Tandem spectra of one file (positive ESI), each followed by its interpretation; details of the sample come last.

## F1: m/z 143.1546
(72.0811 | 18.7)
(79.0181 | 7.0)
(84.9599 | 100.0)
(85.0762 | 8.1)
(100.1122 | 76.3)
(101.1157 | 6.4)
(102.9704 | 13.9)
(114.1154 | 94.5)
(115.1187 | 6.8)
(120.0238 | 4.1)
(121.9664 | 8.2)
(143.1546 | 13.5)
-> C8H19N2+; most likely C8H18N2 as [M+H]+. No structure assigned. (p = 0.75). Observed at 3.4 min.
Peak formulas, by exact mass: 143.1546 = C8H19N2+ precursor | 100.1122 = C6H14N+ | 85.0762 = C4H9N2+ | 72.0811 = C4H10N+

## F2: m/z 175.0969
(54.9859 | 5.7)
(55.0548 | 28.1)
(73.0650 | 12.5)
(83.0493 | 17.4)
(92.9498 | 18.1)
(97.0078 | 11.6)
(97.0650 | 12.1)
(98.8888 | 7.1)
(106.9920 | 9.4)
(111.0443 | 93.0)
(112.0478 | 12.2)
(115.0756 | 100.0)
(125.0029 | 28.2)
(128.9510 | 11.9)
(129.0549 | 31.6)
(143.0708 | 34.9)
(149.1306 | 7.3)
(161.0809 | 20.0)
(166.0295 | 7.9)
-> Likely Dimethyl adipate, COC(=O)CCCCC(=O)OC (C8H14O4, [M+H]+). (p = 0.76). Observed at 3.3 min.
Chance of each structure for C8H14O4 [M+H]+: Dimethyl adipate, COC(=O)CCCCC(=O)OC 76% | none of these 24%
Peak formulas, by exact mass: 161.0809 = C7H13O4+ | 143.0708 = C7H11O3+ | 129.0549 = C6H9O3+ | 115.0756 = C6H11O2+ (piece *CCCCC(=O)OC) | 111.0443 = C6H7O2+ | 97.0650 = C6H9O+ | 83.0493 = C5H7O+ | 73.0650 = C4H9O+ | 55.0548 = C4H7+

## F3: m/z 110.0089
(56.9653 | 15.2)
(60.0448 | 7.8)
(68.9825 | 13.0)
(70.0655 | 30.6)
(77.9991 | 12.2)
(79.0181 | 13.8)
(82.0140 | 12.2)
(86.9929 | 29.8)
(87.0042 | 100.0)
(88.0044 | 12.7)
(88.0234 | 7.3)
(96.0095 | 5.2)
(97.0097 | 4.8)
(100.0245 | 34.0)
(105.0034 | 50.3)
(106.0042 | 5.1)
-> Likely magnesium adduct ion: MgC3H4NO2+. (p = 0.94). Observed at 3.5 min.

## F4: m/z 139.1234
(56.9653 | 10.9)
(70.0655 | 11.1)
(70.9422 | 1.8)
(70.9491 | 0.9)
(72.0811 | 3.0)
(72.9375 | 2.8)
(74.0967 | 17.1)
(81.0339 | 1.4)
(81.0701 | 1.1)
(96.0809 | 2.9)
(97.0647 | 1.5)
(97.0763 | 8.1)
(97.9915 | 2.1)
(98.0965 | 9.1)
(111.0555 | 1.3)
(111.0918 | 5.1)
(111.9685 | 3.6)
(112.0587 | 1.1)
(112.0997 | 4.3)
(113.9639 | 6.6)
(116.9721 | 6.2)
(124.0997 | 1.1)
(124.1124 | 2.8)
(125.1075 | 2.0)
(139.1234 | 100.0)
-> Tentative composition C8H15N2+. This spectrum alone may not be enough to confirm it. (p = 0.73). Observed at 3.6 min.
Peak formulas, by exact mass: 139.1234 = C8H15N2+ precursor | 125.1075 = C7H13N2+ | 111.0918 = C6H11N2+ | 98.0965 = C6H12N+ | 97.0763 = C5H9N2+ | 96.0809 = C6H10N+ | 81.0701 = C6H9+ | 74.0967 = C4H12N+ | 72.0811 = C4H10N+ | 70.0655 = C4H8N+

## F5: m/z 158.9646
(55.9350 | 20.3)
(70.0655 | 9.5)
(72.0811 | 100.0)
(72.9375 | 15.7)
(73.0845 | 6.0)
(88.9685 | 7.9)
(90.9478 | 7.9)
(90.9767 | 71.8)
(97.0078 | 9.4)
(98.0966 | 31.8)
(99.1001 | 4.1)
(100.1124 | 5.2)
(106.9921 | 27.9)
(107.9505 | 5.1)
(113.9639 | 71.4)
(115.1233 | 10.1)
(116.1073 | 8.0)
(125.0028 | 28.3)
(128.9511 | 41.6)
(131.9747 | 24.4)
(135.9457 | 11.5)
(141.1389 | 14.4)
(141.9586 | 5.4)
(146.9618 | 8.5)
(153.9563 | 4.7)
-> Likely inorganic or metal-containing ion. This scan alone may not settle the call. (p = 0.78). Observed at 3.6 min.

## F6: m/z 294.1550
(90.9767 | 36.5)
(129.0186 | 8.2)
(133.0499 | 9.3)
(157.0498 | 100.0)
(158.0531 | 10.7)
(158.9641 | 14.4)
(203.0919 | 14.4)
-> Likely Triethyl citrate, CCOC(=O)CC(O)(CC(=O)OCC)C(=O)OCC (C12H20O7, [M+NH4]+). (p = 0.89). Observed at 3.7 min.
Chance of each structure for C12H20O7 [M+NH4]+: Triethyl citrate, CCOC(=O)CC(O)(CC(=O)OCC)C(=O)OCC 89% | none of these 11%
Peak formulas, by exact mass: 203.0919 = C9H15O5+ | 157.0498 = C7H9O4+ | 133.0499 = C5H9O4+ | 129.0186 = C5H5O4+

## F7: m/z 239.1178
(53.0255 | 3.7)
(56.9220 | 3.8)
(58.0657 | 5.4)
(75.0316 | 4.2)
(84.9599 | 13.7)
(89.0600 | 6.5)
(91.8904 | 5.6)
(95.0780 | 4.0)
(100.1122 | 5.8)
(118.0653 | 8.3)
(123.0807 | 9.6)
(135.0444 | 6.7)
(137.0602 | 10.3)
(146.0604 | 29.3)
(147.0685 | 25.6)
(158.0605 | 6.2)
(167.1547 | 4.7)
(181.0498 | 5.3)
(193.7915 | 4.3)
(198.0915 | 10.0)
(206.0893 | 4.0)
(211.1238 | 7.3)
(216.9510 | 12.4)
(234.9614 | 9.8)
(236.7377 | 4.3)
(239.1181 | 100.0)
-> Tentative composition C15H15N2O+. This scan alone may not settle the call. Observed at 3.3 min.

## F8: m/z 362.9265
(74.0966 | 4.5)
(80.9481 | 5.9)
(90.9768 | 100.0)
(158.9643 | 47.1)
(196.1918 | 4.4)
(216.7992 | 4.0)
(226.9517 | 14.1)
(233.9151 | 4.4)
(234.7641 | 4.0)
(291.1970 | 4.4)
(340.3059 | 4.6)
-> Likely salt cluster ion: C5H5O10Na6+. (p = 0.94). Observed at 3.3 min.

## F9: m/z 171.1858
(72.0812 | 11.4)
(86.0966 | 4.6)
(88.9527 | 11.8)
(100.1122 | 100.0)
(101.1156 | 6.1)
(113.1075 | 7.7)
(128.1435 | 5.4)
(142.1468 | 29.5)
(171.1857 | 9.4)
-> C10H23N2+; most likely C10H22N2 as [M+H]+. No structure assigned. (p = 0.88). Observed at 3.4 min.
Chance of each structure for C10H22N2 [M+H]+: N,N,N',N'-tetraethylethene-1,2-diamine, CCN(C=CN(CC)CC)CC 17% | none of these 83%
Peak formulas, by exact mass: 171.1857 = C10H23N2+ precursor | 128.1435 = C8H18N+ | 113.1075 = C6H13N2+ | 100.1122 = C6H14N+ | 86.0966 = C5H12N+ | 72.0812 = C4H10N+

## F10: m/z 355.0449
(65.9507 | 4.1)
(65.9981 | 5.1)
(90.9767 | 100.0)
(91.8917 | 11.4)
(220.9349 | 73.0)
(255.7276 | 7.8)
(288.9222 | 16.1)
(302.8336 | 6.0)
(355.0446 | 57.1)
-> Likely inorganic or metal-containing ion. (p = 0.80). Observed at 3.4 min.

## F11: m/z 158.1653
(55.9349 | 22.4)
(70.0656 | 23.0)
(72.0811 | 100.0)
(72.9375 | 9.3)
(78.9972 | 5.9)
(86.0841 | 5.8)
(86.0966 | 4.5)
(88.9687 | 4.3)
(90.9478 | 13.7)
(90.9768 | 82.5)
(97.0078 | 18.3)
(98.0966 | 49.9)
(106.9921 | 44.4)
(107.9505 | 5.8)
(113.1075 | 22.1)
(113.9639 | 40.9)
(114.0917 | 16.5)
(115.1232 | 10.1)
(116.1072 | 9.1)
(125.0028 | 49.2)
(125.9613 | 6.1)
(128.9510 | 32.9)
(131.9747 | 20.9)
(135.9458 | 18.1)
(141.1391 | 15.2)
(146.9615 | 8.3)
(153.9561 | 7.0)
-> C8H20N3+; most likely C8H19N3 as [M+H]+. No structure assigned. Some main peaks are unassigned, so the spectrum may be mixed. Observed at 3.6 min.

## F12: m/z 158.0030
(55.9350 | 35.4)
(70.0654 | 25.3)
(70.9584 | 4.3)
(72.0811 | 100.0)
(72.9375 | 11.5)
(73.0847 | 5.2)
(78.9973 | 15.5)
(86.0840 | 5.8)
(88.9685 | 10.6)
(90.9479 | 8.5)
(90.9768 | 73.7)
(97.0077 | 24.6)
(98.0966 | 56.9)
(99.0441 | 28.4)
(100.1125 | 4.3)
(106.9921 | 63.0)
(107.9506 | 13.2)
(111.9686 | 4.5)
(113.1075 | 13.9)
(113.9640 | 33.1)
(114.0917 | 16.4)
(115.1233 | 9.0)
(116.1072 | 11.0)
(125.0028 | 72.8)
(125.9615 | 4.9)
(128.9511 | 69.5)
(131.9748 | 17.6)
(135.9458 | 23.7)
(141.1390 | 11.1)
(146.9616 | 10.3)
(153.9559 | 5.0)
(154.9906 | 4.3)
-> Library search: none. No confident formula. Observed at 3.3 min.

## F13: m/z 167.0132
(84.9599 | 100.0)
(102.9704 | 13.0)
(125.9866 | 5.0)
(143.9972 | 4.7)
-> Likely inorganic or metal-containing ion. (p = 0.80). Observed at 3.3 min.

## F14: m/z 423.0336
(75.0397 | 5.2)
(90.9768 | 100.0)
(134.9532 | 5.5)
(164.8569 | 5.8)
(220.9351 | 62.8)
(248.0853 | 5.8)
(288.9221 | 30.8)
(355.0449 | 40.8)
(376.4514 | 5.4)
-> Likely inorganic or metal-containing ion. (p = 0.80). Observed at 3.4 min.

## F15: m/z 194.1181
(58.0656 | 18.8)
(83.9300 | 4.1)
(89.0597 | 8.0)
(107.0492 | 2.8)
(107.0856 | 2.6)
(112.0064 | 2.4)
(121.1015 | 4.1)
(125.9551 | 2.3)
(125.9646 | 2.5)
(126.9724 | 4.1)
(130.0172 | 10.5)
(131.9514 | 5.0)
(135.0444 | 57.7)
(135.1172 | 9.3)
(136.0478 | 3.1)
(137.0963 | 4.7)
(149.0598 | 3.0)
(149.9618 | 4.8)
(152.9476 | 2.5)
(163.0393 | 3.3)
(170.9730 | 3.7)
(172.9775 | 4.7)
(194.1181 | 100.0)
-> Tentative composition C11H16NO2+. (p = 0.62). Observed at 3.7 min.
Chance of each structure: (3-carboxyphenyl)methyl-trimethylazanium, C[N+](C)(C)Cc1cccc(C(=O)O)c1 as [M]+ 34% | (4-carboxyphenyl)methyl-trimethylazanium, C[N+](C)(C)Cc1ccc(C(=O)O)cc1 as [M]+ 12% | 1,3-Benzodioxolylbutanamine, CCC(N)Cc1ccc2c(c1)OCO2 as [M+H]+ 5% | none of these 49%
Peak formulas, by exact mass: 194.1181 = C11H16NO2+ precursor | 149.0598 = C9H9O2+ | 137.0963 = C9H13O+ | 135.1172 = C10H15+ | 135.0444 = C8H7O2+ | 121.1015 = C9H13+ | 107.0856 = C8H11+ | 107.0492 = C7H7O+ | 58.0656 = C3H8N+

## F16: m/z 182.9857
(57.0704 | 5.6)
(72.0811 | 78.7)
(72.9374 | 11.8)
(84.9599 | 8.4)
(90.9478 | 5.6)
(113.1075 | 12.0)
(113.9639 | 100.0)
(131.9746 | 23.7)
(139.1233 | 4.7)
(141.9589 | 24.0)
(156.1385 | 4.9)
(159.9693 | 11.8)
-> Likely iron adduct ion: FeC5H7N2O2+. (p = 0.82). Observed at 3.5 min.

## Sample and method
MS platform: Q Exactive
Sample metadata: run type: blank
Data set: U19 T1000 Serum Untargeted Metabolomics
